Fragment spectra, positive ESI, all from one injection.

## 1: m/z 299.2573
57.0704 [100] "C4H9+", 95.0857 [83] "C7H11+", 81.0700 [82] "C6H9+", 71.0859 [65] "C5H11+"
97.1012 [63] "C7H13+", 109.1010 [58] "C8H13+", 83.0857 [58] "C6H11+", 69.0703 [56] "C5H9+"
133.1010 [46] "C10H13+", 111.1170 [37] "C8H15+"
ID: Likely formula C18H34O3 ([M+H]+, ion C18H35O3+). Confidence 0.82. Retention time: 325 s.
Ranked candidates for C18H34O3 [M+H]+: 46% 9-Oxooctadecanoic acid, CCCCCCCCCC(=O)CCCCCCCC(=O)O; 5% 10-Oxooctadecanoic acid, CCCCCCCCC(=O)CCCCCCCCC(=O)O; 4% FA 18:1+1O, CCCCCCCCC1OC1CCCCCCCC(=O)O; 45% something else

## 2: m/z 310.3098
83.0859 [100] "C6H11+", 310.3076 [95] "C20H40NO+ (precursor)", 95.0857 [93] "C7H11+", 97.1014 [92] "C7H13+"
189.1136 [91], 69.0703 [89] "C5H9+", 57.0704 [78] "C4H9+", 81.0700 [65] "C6H9+"
135.1168 [54] "C10H15+", 148.0866 [52]
ID: A weak lead: FA 20:1 amide, C20H39NO, [M+H]+. Confidence 0.54. Retention time: 325 s.

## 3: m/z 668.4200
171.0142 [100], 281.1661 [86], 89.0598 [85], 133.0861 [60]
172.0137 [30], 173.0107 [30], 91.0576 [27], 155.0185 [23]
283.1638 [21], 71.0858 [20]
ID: Low-mass fragments fit 89.0598 C4H9O2+, 71.0858 C5H11+. Possible markers: 89.0598 (polyethylene glycol unit). No formula scored well. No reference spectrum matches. Retention time: 325 s.

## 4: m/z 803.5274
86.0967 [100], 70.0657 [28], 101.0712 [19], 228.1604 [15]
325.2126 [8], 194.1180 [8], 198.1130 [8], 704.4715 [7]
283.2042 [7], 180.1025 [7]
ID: Low-mass fragments fit 101.0712 C4H9N2O+, 86.0967 C5H12N+, 70.0657 C4H8N+. Possible markers: 86.0967 (leucine or isoleucine immonium), 70.0657 (proline immonium). No formula scored well. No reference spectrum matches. Retention time: 325 s.

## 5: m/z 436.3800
89.0599 [100], 133.0861 [67], 239.1492 [50], 57.0705 [46] "C4H9+"
71.0859 [46] "C5H11+", 130.1593 [33] "C8H20N+", 85.1014 [32] "C6H13+", 421.3536 [25]
177.1120 [13], 418.3705 [13] "C27H48NO2+ loss of H2O"
ID: Tentative composition C27H50NO3+. Confidence 0.82. Retention time: 326 s.

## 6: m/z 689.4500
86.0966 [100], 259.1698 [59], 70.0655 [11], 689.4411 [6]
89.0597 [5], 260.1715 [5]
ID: Low-mass fragments fit 86.0966 C5H12N+, 70.0655 C4H8N+. Possible markers: 86.0966 (leucine or isoleucine immonium). No formula scored well. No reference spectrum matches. Retention time: 327 s.

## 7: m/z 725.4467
103.0391 [100] "C4H7O3+", 281.1665 [35] "C18H21N2O+", 725.4471 [29] "C38H62N4NaO8+ (precursor)", 288.1569 [14]
57.0341 [13] "C3H5O+", 598.3455 [12], 234.1104 [10], 71.0860 [10] "C5H11+"
325.1946 [8], 220.0946 [8]
ID: Likely formula C38H62N4O8 ([M+Na]+, ion C38H62N4NaO8+). This scan alone may not settle the call. Confidence 0.89. Retention time: 331 s.

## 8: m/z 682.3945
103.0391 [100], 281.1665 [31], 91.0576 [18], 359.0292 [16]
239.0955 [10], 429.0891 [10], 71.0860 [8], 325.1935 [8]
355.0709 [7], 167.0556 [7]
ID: Low-mass fragments fit 103.0391 C4H7O3+, 71.0860 C5H11+. No formula scored well. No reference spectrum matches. Retention time: 333 s.

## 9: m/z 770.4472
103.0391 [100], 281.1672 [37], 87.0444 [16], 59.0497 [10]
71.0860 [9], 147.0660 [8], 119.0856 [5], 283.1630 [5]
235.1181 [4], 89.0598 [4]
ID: Low-mass fragments fit 103.0391 C4H7O3+, 87.0444 C4H7O2+, 71.0860 C5H11+, 59.0497 C3H7O+. No formula scored well. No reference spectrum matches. Retention time: 334 s.

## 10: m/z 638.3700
103.0392 [100] "C4H7O3+", 281.1667 [36] "C17H26ClO+", 87.0442 [11] "C4H7O2+", 101.0709 [10]
59.0497 [9] "C3H7O+", 85.1017 [8] "C6H13+", 57.0705 [5] "C4H9+", 147.0653 [5] "C6H11O4+"
325.1945 [5], 71.0861 [4] "C5H11+"
ID: Tentative composition C31H57ClNO10+. Confidence 0.61. Retention time: 334 s.
Ranked candidates for C31H53ClO10 [M+NH4]+: 19% CCCCCCCCCc1ccc(OCCOCCOCCOCCOCCOCCOCCOCC(=O)O)c(Cl)c1 (in silico); 81% something else

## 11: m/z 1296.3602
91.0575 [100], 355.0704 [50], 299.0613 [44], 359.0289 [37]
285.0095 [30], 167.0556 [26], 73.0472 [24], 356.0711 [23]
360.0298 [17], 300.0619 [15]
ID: Reads as siloxane background ion. Confidence 0.95. Retention time: 342 s.

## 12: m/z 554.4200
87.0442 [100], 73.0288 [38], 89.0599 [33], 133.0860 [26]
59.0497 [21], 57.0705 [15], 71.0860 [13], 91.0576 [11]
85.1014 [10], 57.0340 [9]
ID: Low-mass fragments fit 89.0599 C4H9O2+, 87.0442 C4H7O2+, 85.1014 C6H13+, 73.0288 C3H5O2+, 71.0860 C5H11+, 59.0497 C3H7O+, 57.0705 C4H9+, 57.0340 C3H5O+. Possible markers: 89.0599 (polyethylene glycol unit). No formula scored well. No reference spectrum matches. Retention time: 347 s.

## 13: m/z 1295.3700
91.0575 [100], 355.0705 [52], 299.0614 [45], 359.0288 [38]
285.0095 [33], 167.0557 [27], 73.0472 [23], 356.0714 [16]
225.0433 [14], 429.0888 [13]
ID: Reads as siloxane background ion. Confidence 0.95. Retention time: 352 s.

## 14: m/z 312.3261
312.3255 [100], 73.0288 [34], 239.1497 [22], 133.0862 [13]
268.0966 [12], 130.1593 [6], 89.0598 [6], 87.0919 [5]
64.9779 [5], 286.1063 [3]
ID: Low-mass fragments fit 130.1593 C8H20N+, 89.0598 C4H9O2+, 87.0919 C4H11N2+, 73.0288 C3H5O2+. Possible markers: 89.0598 (polyethylene glycol unit). No formula scored well. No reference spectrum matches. Retention time: 354 s.

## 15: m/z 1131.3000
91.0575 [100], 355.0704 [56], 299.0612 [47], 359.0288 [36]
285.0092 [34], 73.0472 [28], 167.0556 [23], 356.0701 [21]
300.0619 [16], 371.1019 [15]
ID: Reads as siloxane background ion. Confidence 0.95. Retention time: 365 s.

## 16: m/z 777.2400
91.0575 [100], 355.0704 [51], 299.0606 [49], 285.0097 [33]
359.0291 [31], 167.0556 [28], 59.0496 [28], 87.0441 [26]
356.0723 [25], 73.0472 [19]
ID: Reads as siloxane background ion. Confidence 0.95. Retention time: 365 s.

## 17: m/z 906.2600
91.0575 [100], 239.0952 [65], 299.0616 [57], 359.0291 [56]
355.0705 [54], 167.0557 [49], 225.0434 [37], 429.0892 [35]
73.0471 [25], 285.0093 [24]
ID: Reads as siloxane background ion. Confidence 0.95. Retention time: 366 s.

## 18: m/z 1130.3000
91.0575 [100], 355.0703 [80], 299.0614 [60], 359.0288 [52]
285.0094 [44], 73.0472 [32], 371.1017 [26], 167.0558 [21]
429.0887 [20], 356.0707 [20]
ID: Reads as siloxane background ion. Confidence 0.95. Retention time: 376 s.

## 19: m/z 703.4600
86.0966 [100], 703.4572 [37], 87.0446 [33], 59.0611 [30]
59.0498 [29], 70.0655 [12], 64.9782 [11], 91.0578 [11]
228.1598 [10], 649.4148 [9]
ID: Low-mass fragments fit 87.0446 C4H7O2+, 86.0966 C5H12N+, 70.0655 C4H8N+, 59.0611 C2H7N2+, 59.0498 C3H7O+. Possible markers: 86.0966 (leucine or isoleucine immonium). No formula scored well. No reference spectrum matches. Retention time: 378 s.

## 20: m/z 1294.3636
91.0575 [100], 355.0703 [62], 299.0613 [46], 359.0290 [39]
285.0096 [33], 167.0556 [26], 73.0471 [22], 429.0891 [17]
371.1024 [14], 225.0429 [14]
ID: Reads as siloxane background ion. Confidence 0.95. Retention time: 387 s.

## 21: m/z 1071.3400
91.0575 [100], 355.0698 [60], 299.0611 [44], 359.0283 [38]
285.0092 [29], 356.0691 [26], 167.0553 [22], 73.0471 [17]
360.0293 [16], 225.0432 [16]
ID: Reads as siloxane background ion. Confidence 0.95. Retention time: 398 s.

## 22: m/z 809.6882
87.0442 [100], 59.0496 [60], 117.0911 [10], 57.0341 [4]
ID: Low-mass fragments fit 87.0442 C4H7O2+, 59.0496 C3H7O+. No formula scored well. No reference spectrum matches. Retention time: 401 s.

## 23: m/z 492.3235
363.1723 [100] "C20H28O4P+", 307.1090 [66] "C16H20O4P+", 251.0465 [50] "C12H12O4P+", 419.2349 [47] "C24H36O4P+ loss of C4H11N"
364.1753 [24], 57.0704 [16] "C4H9+", 475.2987 [16] "C28H44O4P+ loss of NH3", 308.1114 [16]
87.0441 [14], 420.2394 [13]
ID: Tentatively bis(2,4-ditert-butylphenyl) hydrogen phosphate, CC(C)(C)c1ccc(OP(=O)(O)Oc2ccc(C(C)(C)C)cc2C(C)(C)C)c(C(C)(C)C)c1 or a related isomer (C28H43O4P, [M+NH4]+). Confidence 0.51. Retention time: 408 s.
Ranked candidates for C28H43O4P [M+NH4]+: 50% bis(2,4-ditert-butylphenyl) hydrogen phosphate, CC(C)(C)c1ccc(OP(=O)(O)Oc2ccc(C(C)(C)C)cc2C(C)(C)C)c(C(C)(C)C)c1; 4% bis(2,6-ditert-butylphenyl) hydrogen phosphate, CC(C)(C)c1cccc(C(C)(C)C)c1OP(=O)(O)Oc1c(C(C)(C)C)cccc1C(C)(C)C; 3% bis(3,5-ditert-butylphenyl) hydrogen phosphate, CC(C)(C)c1cc(OP(=O)(O)Oc2cc(C(C)(C)C)cc(C(C)(C)C)c2)cc(C(C)(C)C)c1; 43% something else

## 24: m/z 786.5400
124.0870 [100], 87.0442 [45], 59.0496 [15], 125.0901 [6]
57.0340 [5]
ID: Low-mass fragments fit 87.0442 C4H7O2+, 59.0496 C3H7O+, 57.0340 C3H5O+. No formula scored well. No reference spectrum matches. Retention time: 419 s.

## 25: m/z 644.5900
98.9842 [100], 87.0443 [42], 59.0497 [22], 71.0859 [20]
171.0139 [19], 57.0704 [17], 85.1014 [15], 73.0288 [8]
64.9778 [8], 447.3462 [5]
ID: Low-mass fragments fit 87.0443 C4H7O2+, 85.1014 C6H13+, 73.0288 C3H5O2+, 71.0859 C5H11+, 59.0497 C3H7O+, 57.0704 C4H9+. No formula scored well. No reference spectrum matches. Retention time: 441 s.

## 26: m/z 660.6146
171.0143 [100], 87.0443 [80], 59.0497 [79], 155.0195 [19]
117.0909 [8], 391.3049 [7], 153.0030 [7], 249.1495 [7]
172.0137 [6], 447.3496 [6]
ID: Low-mass fragments fit 87.0443 C4H7O2+, 59.0497 C3H7O+. No formula scored well. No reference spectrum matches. Retention time: 446 s.

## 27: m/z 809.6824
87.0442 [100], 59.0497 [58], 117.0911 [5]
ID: Low-mass fragments fit 87.0442 C4H7O2+, 59.0497 C3H7O+. No formula scored well. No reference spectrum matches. Retention time: 450 s.

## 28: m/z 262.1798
262.1801 [100] "C16H24NO2+ (precursor)", 58.0657 [24] "C3H8N+", 64.9778 [16], 57.0705 [5] "C4H9+"
222.9766 [4], 112.0864 [3], 238.8062 [3], 180.1490 [2]
184.9880 [2], 193.9958 [2]
ID: Tentative composition C16H24NO2+. Confidence 0.61. Retention time: 453 s.

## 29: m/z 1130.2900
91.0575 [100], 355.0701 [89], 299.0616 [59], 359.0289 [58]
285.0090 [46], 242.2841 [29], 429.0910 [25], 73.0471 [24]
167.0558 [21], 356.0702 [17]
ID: Reads as siloxane background ion. Confidence 0.95. Retention time: 455 s.

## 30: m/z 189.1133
149.0823 [100] "C7H9N4+ loss of C3H4", 148.0869 [65] "C8H10N3+ loss of C2H3N", 107.0605 [52] "C6H7N2+ loss of C4H6N2", 189.1137 [51] "C10H13N4+ (precursor)"
67.0295 [47] "C3H3N2+", 80.0496 [18] "C5H6N+", 108.0559 [14] "C5H6N3+ loss of C5H7N", 124.0871 [13] "C6H10N3+ loss of C4H3N"
122.0714 [11] "C6H8N3+ loss of C4H5N", 150.0897 [11]
ID: Tentative composition C10H13N4+. Confidence 0.69. Retention time: 456 s.

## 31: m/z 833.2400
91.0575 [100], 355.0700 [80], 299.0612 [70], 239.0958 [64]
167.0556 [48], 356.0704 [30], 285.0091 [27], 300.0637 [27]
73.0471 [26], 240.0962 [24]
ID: Reads as siloxane background ion. Confidence 0.95. Retention time: 458 s.

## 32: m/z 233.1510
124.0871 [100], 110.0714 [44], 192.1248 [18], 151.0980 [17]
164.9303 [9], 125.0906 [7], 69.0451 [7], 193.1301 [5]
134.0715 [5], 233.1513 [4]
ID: Low-mass fragments fit 69.0451 C3H5N2+. Ranked ion formulas (unconfirmed): C10H21N2O4+ (score 0.11, explains 65%). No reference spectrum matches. Retention time: 463 s.

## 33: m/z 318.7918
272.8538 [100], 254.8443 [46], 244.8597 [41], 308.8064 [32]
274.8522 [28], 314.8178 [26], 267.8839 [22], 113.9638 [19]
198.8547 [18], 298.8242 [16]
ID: Reads as inorganic or metal-containing ion. Confidence 0.80. Retention time: 474 s.

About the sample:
Acquired on: Q Exactive
Preparation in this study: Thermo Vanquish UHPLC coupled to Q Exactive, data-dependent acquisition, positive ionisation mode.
Method: Q Exactive, Vanquish, DDA, positive mode
Study: cyclic peptide 94NPD2 - positive mode
